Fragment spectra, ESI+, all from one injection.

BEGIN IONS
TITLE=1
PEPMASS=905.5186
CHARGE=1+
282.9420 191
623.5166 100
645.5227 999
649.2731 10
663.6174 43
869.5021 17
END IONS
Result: Composition C47H79NaO13P+; not identified further. A better scan would help confirm this. Observed at 14.7 min.

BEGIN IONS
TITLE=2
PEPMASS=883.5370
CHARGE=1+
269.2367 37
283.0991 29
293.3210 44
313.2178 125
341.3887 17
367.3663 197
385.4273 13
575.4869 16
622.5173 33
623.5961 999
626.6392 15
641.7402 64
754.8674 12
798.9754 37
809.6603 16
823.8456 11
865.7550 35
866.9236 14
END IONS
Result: Best ion formula, uncertain: C47H80O13P+. A better scan would help confirm this. Some main peaks are unassigned, so the spectrum may be mixed. Observed at 14.7 min.

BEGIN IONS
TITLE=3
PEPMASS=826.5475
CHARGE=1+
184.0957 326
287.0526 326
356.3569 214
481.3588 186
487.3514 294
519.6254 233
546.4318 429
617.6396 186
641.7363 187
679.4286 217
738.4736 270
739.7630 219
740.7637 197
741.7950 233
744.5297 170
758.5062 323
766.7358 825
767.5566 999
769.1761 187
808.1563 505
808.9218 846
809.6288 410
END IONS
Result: Best ion formula, uncertain: C41H81NO13P+. Another ion of the same compound would help confirm this. Observed at 14.7 min.

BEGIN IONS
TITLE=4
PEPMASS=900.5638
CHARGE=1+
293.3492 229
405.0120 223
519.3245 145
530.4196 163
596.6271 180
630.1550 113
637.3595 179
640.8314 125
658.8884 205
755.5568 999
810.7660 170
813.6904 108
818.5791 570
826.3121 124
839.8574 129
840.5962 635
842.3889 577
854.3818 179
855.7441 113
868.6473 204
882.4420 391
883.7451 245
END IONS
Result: Best ion formula, uncertain: C47H83NO13P+. A better scan would help confirm this. Some main peaks are unassigned, so the spectrum may be mixed. Observed at 14.8 min.

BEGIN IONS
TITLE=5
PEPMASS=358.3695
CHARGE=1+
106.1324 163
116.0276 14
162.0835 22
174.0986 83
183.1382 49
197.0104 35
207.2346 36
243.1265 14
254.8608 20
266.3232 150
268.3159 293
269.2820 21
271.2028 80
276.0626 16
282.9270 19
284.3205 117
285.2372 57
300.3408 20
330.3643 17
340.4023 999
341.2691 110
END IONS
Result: Best ion formula, uncertain: C22H48NO2+. Observed at 14.8 min.

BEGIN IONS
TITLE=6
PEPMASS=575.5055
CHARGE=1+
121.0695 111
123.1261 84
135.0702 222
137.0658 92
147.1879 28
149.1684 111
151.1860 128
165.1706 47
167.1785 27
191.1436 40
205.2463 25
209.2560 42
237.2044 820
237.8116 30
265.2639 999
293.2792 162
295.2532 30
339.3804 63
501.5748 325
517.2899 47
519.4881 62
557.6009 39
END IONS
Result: Best ion formula, uncertain: C37H67O4+. A better scan would help confirm this. Some main peaks are unassigned, so the spectrum may be mixed. Observed at 14.9 min.

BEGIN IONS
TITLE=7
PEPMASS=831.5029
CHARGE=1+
203.0524 10
207.9481 13
265.1064 19
283.0076 999
549.5455 340
570.7142 11
571.5311 334 C35H71O5+
575.3253 17
589.5305 45
595.4853 21
623.6477 12
645.6257 38
646.6564 43
743.4120 36
744.5550 30
813.5685 12
END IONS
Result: A weak lead: PI 32:1, C41H77O13P, [M+Na]+. A better scan would help confirm this. (p = 0.65). Observed at 14.9 min.

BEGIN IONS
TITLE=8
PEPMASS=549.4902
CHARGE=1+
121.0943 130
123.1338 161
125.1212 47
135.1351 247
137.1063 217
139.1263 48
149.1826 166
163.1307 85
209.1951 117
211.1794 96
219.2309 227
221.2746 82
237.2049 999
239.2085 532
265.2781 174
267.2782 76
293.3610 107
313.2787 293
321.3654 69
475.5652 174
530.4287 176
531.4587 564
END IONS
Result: Best ion formula, uncertain: C35H65O4+. A better scan would help confirm this. Some main peaks are unassigned, so the spectrum may be mixed. Observed at 15.0 min.

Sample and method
Organism or sample type: Homo sapiens
MS platform: LTQ Orbitrap Velos
Study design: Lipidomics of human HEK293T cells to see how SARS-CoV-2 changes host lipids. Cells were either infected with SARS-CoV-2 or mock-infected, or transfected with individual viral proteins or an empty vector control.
Sample metadata: time: 48 h; strain: HEK293T; treatment: viral protein NSP6 plasmid; material: cells
Project: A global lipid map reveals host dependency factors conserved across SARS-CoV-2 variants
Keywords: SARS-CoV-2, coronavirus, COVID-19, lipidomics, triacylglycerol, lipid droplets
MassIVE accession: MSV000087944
